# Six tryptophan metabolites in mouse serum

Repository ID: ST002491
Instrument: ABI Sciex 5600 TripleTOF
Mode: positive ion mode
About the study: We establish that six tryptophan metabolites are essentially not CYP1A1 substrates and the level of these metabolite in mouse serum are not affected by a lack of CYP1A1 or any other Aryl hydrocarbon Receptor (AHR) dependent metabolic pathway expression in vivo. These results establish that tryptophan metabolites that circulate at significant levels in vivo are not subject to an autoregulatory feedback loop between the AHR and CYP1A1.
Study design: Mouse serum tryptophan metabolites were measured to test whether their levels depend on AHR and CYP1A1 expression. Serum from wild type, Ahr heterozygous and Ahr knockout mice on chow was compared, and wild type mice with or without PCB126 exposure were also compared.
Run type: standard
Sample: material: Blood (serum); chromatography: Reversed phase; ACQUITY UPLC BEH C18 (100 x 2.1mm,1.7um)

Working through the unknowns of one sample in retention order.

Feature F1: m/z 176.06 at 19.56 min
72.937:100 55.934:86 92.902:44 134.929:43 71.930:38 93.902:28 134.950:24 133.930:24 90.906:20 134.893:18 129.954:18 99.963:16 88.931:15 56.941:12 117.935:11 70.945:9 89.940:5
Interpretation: Likely inorganic or metal-containing ion.

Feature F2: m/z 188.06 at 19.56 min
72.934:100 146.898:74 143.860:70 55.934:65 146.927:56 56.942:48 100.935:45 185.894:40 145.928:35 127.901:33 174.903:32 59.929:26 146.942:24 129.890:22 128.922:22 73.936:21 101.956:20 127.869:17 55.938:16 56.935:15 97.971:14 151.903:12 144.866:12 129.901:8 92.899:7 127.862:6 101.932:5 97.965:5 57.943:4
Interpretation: Likely inorganic or metal-containing ion.

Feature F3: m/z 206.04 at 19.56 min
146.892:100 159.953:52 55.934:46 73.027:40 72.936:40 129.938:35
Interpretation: Likely inorganic or metal-containing ion. A better scan would help confirm this.

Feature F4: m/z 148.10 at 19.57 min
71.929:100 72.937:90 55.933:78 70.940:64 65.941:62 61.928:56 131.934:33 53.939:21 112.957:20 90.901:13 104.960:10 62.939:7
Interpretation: Likely inorganic or metal-containing ion.

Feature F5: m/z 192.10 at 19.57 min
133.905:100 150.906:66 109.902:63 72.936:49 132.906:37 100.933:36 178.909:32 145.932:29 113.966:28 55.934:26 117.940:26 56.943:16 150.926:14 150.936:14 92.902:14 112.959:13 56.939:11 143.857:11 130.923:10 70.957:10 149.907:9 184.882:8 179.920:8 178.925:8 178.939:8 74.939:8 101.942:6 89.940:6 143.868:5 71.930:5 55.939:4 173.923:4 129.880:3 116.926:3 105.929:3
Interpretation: Likely inorganic or metal-containing ion.

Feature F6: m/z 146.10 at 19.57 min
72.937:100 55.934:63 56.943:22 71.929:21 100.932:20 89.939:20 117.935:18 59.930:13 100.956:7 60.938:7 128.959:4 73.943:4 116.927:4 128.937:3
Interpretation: Likely inorganic or metal-containing ion.

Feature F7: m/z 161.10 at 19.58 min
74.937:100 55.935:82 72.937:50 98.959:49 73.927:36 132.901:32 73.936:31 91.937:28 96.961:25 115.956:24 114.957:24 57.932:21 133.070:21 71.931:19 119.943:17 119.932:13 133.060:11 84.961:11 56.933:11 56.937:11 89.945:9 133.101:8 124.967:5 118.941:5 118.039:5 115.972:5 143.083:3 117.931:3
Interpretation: Likely inorganic or metal-containing ion.

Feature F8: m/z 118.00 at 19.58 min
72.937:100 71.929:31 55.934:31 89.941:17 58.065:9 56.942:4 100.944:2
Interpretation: Likely inorganic or metal-containing ion.

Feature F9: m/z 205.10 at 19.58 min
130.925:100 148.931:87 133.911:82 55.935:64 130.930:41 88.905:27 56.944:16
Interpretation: Likely inorganic or metal-containing ion. A better scan would help confirm this.

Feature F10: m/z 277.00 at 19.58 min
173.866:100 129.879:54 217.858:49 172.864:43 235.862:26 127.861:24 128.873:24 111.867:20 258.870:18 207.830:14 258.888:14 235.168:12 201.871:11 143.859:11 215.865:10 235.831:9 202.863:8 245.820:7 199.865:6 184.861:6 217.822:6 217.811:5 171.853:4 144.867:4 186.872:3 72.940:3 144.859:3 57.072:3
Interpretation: Likely inorganic or metal-containing ion. A better scan would help confirm this.

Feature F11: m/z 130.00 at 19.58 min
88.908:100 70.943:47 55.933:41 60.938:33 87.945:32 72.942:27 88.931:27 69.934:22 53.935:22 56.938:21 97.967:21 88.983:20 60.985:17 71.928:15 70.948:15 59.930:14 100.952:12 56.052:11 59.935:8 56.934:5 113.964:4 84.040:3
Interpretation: Likely inorganic or metal-containing ion.

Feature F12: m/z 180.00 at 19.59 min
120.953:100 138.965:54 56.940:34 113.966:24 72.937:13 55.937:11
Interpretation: Likely inorganic or metal-containing ion.

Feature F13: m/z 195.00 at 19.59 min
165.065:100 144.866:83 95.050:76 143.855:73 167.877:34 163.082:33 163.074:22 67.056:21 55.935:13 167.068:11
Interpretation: Likely inorganic or metal-containing ion. A better scan would help confirm this.

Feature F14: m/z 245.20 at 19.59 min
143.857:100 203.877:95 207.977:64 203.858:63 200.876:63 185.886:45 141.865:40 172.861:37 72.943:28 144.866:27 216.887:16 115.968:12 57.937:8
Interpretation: Likely inorganic or metal-containing ion. A better scan would help confirm this.

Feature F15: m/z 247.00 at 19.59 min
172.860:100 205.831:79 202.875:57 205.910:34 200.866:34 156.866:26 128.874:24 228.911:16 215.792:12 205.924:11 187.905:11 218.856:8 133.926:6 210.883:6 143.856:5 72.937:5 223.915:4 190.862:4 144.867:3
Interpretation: Likely inorganic or metal-containing ion. A better scan would help confirm this.

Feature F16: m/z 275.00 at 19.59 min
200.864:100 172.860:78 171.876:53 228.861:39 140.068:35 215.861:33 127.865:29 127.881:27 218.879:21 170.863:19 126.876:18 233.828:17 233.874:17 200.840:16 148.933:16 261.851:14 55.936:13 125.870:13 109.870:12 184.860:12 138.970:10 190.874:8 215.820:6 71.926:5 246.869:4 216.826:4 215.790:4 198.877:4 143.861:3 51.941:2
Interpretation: Likely inorganic or metal-containing ion.
